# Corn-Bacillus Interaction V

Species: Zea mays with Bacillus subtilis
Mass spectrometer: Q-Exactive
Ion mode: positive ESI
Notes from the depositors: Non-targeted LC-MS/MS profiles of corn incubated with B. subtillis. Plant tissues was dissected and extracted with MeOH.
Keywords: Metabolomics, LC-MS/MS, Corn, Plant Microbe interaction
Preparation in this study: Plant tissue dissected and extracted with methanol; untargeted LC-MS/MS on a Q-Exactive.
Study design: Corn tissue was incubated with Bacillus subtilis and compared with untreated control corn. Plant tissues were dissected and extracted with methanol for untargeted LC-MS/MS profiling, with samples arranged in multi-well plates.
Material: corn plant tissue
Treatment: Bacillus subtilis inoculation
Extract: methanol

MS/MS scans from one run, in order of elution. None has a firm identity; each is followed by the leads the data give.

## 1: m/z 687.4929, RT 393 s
strong (>30%): 81.0701 [C6H9+] 95.0856 [C7H11+] 575.5034 [C37H67O4+] 576.5072
medium (5-30%): 80.0552 83.0857 [C6H11+] 85.1021 [C6H13+] 87.0449 [C4H7O2+] 89.0597 93.0709 [C7H9+] 97.1022 102.0686 109.1012 [C8H13+] 117.0914 [C6H13O2+] 123.1168 [C9H15+] 124.0822 133.0860 135.1183 146.0939 168.1071 169.0259 [C4H10O5P+] 175.1352 177.1146 263.2409 313.2731 [C19H37O3+] 447.3542 577.5253
weak (<5%): 105.0705 107.0864 113.0007 [CH6O4P+] 119.0865 133.1028 134.9824 137.1339 181.1246 574.4931
Assignment: C38H72O8P+; most likely C38H71O8P as [M+H]+. No structure assigned. Class: Glycerophospholipids. Confidence 0.85.
Possible structures for C38H71O8P [M+H]+ (probability): CCCCCC=CCC=CCCCCCCCC(=O)OC(COC(=O)CCCCCCCCCCCCCCC)COP(=O)(O)OC (0.21) | CCCCCCCC=CCCCCCCCC(=O)OCC(COP(=O)(O)OC)OC(=O)CCCCCCCC=CCCCCCCC (0.05) | something else (0.74)

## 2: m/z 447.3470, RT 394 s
strong (>30%): 177.0547 [C10H9O3+]
medium (5-30%): 145.0284 [C9H5O2+] 178.0579 195.0650 [C10H11O4+]
weak (<5%): 81.0526 146.0338 186.0569 190.8904 196.0696 318.9344 332.9063
Assignment: Tentatively octadecyl (E)-3-(4-hydroxy-3-methoxyphenyl)prop-2-enoate, CCCCCCCCCCCCCCCCCCOC(=O)C=Cc1ccc(O)c(OC)c1 or a related isomer (C28H46O4, [M+H]+). Class: Cinnamic acids and derivatives. Confidence 0.56.
Possible structures for C28H46O4 [M+H]+ (probability): octadecyl (E)-3-(4-hydroxy-3-methoxyphenyl)prop-2-enoate, CCCCCCCCCCCCCCCCCCOC(=O)C=Cc1ccc(O)c(OC)c1 (0.56) | COc1cc(C=CC(=O)OCCCCCCCCCCCCCCCC(C)C)ccc1O (0.11) | something else (0.33)

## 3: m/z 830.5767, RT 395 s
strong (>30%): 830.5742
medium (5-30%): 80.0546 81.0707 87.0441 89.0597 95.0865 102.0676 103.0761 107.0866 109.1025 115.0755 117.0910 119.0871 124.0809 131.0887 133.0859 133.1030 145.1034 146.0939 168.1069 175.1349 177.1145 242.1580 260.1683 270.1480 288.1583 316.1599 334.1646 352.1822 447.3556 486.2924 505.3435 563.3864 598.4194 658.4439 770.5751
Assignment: Low-mass fragments fit 115.0755 C6H11O2+, 103.0761 C5H11O2+, 89.0597 C4H9O2+, 87.0441 C4H7O2+, 81.0707 C6H9+. No confident formula. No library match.

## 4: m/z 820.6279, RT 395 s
strong (>30%): 820.6281 [C46H87NNaO9+ (precursor)]
medium (5-30%): 80.0553 87.0449 [C4H7O2+] 89.0597 102.0675 117.0911 [C6H13O2+] 124.0808 133.0858 168.1092 262.2529 [C18H32N+] 263.2605 389.2141 [C17H34NaO8+]
weak (<5%): 79.0548 [C6H7+] 81.0707 [C6H9+] 93.0708 [C7H9+] 94.0657 [C6H8N+] 95.0864 [C7H11+] 97.0654 [C6H9O+] 101.0720 107.0860 [C8H11+] 109.1022 [C8H13+] 115.0762 [C6H11O2+] 121.1019 [C9H13+] 134.9821 146.0955 [C10H12N+] 175.1347 177.1144 190.1224 [C12H16NO+] 212.1371 283.1204 315.2106 [C24H27+] 361.2144 447.3516 [C31H45NO+•] 522.4723 649.4838 709.6249
Assignment: Probably HexCer 40:2;O3, C46H87NO9, as [M+Na]+. This ion alone may not settle the call. Confidence 0.90.

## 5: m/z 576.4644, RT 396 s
strong (>30%): 105.0005 [C3H5O2S+]
medium (5-30%): 83.0856 [C6H11+] 85.1013 [C6H13+] 97.1012 [C7H13+] 111.1169 [C8H15+] 123.0111 [C3H7O3S+] 273.1881 [C15H29O2S+] 291.1982 [C15H31O3S+] 345.2097 531.4072 [C30H59O5S+]
weak (<5%): 77.0058 [C2H5OS+] 81.0701 89.0065 95.0856 98.1047 99.1168 106.0043 106.9963 107.0159 109.1013 125.1323 159.0115 169.1950 292.2012 346.2127 447.3472 448.3501 532.4110
Assignment: C32H66NO5S+; most likely C32H62O5S as [M+NH4]+. No structure assigned. Class: Carboxylic acids and derivatives. Confidence 0.81.
Possible structures for C32H62O5S [M+NH4]+ (probability): CCCCCCCCCCCCCCOC(=O)CCS(=O)CCC(=O)OCCCCCCCCCCCC (in silico) (0.19) | something else (0.81)

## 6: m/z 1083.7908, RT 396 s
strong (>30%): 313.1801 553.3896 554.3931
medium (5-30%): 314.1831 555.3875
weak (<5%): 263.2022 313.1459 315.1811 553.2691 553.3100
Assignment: The ion is C60H116NaO10S2+. This ion alone may not settle the call. Some main peaks are unassigned, so the spectrum may be mixed.

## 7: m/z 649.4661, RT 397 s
strong (>30%): 649.4645 [C36H66NaO8+ (precursor)]
medium (5-30%): 80.0547 81.0701 [C6H9+] 87.0442 [C4H7O2+] 89.0607 95.0857 [C7H11+] 102.0676 117.0911 [C6H13O2+] 124.0823 133.0858 146.0937 168.1094 190.1238 195.0653 [C10H11O4+] 213.0758 [C10H13O5+] 337.2737 [C21H37O3+] 537.3400 [C28H50NaO8+] 589.4417 [C34H62NaO6+]
weak (<5%): 103.0400 [C4H7O3+] 109.1024 115.0766 139.0770 149.0618 167.0702 [C9H11O3+] 175.1353 177.1145 185.0834 214.0825 [C10H14O5+•] 286.1482 365.2004 425.2225 447.2987 447.3560 477.3193 [C26H46NaO6+] 538.3525 615.4992
Assignment: C36H66NaO8+; most likely C36H66O8 as [M+Na]+. No structure assigned. Class: Carboxylic acids and derivatives. A better scan would help confirm this. Confidence 0.85.

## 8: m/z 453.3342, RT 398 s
strong (>30%): 187.0366 [C9H8NaO3+]
medium (5-30%): 188.0400 453.3340 [C28H46NaO3+ (precursor)]
weak (<5%): 89.0601 213.0783 413.2716
Assignment: Ion formula probably C28H46NaO3+. This ion alone may not settle the call. Confidence 0.75.

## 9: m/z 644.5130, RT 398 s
strong (>30%): 213.0758 [C10H13O5+]
medium (5-30%): 139.0753 [C8H11O2+] 149.0598 [C9H9O2+] 167.0703 [C9H11O3+] 177.0546 [C10H9O3+] 185.0809 [C9H13O4+] 195.0653 [C10H11O4+] 195.1380 [C12H19O2+] 214.0791 231.0864 [C10H15O6+]
weak (<5%): 95.0855 109.1023 121.0648 123.0804 133.0875 169.0858 193.0523 196.0715 215.0845 232.0933 343.2113 391.2820 447.3471 455.3368 611.4456
Assignment: C36H70NO8+; most likely C36H66O8 as [M+NH4]+. No structure assigned. Confidence 0.78.

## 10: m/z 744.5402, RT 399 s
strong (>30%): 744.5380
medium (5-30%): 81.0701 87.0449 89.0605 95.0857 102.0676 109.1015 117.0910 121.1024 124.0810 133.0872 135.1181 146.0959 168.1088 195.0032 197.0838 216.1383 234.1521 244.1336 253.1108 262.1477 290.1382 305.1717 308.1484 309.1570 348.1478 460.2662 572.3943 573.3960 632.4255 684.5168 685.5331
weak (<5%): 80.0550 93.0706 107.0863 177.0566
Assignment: Precursor loses C2H4O2 to 684.5168. Low-mass fragments fit 146.0959 C10H12N+, 109.1015 C8H13+, 107.0863 C8H11+, 95.0857 C7H11+, 93.0706 C7H9+, 89.0605 C4H9O2+, 87.0449 C4H7O2+, 81.0701 C6H9+. No confident formula. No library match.

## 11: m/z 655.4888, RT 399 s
strong (>30%): 655.4908 [C39H68NaO6+ (precursor)]
medium (5-30%): 89.0597 133.0861 173.0978 179.0701 [C10H11O3+] 197.0806 [C10H13O4+] 225.0758 [C11H13O5+] 319.2238 [C18H32NaO3+] 375.2505 [C21H36NaO4+]
weak (<5%): 81.0708 [C6H9+] 83.0860 [C6H11+] 87.0447 [C4H7O2+] 95.0856 [C7H11+] 102.0685 107.0864 [C8H11+] 109.1019 [C8H13+] 115.0762 117.0923 123.1182 137.0613 146.0951 149.1333 168.1081 177.1151 190.1227 207.0679 264.2716 300.2915 309.2109 320.2276 337.2059 337.2789 376.2596 447.3562 448.3584 637.6467
Assignment: Ion formula probably C39H68NaO6+. A better scan would help confirm this. Confidence 0.67.

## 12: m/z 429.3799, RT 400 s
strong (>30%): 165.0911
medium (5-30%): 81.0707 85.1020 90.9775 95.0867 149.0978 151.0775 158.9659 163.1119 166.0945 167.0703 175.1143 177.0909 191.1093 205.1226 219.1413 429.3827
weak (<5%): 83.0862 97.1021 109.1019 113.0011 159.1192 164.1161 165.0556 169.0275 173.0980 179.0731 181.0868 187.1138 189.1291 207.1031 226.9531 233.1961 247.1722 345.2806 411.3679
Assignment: Low-mass fragments fit 163.1119 C11H15O+, 85.1020 C6H13+, 81.0707 C6H9+. Formula candidates: C23H49N4O3+, score 0.13. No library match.

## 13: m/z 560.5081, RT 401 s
strong (>30%): 262.2528 [C18H32N+]
medium (5-30%): 81.0705 [C6H9+] 91.9265 94.0653 [C6H8N+] 177.0569 263.2607 280.2636 [C18H34NO+] 357.2101
weak (<5%): 80.0500 82.0657 119.0865 121.1027 123.1173 133.1030 140.8308 178.8789 191.1811 225.1204 227.1545 264.2718 281.2707 368.7420 431.2809 440.2460 484.7299 501.5679 524.4938
Assignment: C36H66NO3+; most likely C36H65NO3 as [M+H]+. No structure assigned. Confidence 0.85.

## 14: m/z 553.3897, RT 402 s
strong (>30%): 313.1799 [C15H30NaO3S+] 553.3891 [C30H58NaO5S+ (precursor)]
medium (5-30%): 314.1832
weak (<5%): 263.1975 [C15H28NaO2+] 282.2815 313.1285 313.1465 315.1848
Assignment: C30H58NaO5S+; most likely C30H58O5S as [M+Na]+. No structure assigned. Confidence 0.71.
Possible structures for C30H58O5S [M+Na]+ (probability): Didodecyl 3,3'-sulphinylbispropionate, CCCCCCCCCCCCOC(=O)CC[S+]([O-])CCC(=O)OCCCCCCCCCCCC (0.37) | something else (0.63)

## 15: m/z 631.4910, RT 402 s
strong (>30%): 631.4905 [C37H68NaO6+ (precursor)]
medium (5-30%): 319.2234 [C18H32NaO3+] 375.2505 [C21H36NaO4+]
weak (<5%): 81.0318 [C3H6NaO+] 81.0699 [C6H9+] 83.0862 [C6H11+] 85.1022 89.0604 91.9257 93.0703 [C7H9+] 95.0863 [C7H11+] 97.1023 101.0713 102.0686 109.1020 [C8H13+] 115.0763 [C6H11O2+] 117.0922 123.1177 [C9H15+] 124.0812 133.0874 135.1180 146.0957 168.1081 173.1349 177.1147 190.1229 301.2128 [C18H30NaO2+] 302.2201 313.2730 [C19H37O3+] 314.2794 317.2871 320.2329 335.2642 376.2616 521.4305
Assignment: Ion formula probably C37H68NaO6+.

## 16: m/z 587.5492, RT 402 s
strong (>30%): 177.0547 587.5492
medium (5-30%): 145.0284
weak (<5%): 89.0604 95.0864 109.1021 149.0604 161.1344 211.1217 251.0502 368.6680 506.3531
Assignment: Ion formula probably C36H72N2NaO2+. This ion alone may not settle the call.
